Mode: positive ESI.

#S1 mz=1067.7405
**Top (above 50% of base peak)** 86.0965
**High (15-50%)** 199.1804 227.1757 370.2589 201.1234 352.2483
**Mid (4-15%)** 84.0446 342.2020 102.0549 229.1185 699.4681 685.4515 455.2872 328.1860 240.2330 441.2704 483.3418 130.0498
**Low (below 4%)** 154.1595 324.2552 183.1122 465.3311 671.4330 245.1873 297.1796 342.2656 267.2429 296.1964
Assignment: By mass alone: 130.0498 C5H8NO3+, 102.0549 C4H8NO2+, 86.0965 C5H12N+, 84.0446 C4H6NO+. No formula scored well. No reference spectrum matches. Eluted at 5.8 min.

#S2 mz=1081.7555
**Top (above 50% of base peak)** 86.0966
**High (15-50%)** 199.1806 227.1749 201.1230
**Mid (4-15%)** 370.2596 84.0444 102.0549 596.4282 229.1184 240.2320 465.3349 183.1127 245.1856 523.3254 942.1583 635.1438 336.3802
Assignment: By mass alone: 102.0549 C4H8NO2+, 86.0966 C5H12N+, 84.0444 C4H6NO+. No formula scored well. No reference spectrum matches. Eluted at 5.8 min.

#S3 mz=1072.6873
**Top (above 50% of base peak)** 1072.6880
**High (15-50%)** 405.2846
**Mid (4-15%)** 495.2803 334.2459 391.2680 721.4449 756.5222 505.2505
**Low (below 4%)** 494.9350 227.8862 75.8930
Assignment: Ion C54H95N7NaO13+, likely [M+Na]+ of C54H95N7O13; structure open. Confidence 0.80. Eluted at 5.8 min.

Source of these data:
Organisms in the study include: Pseudomonas, Bacillus
Instrument: Q Exactive
This injection: time: 24 hours; medium: LB
Data set: Pseud Bac timecourse
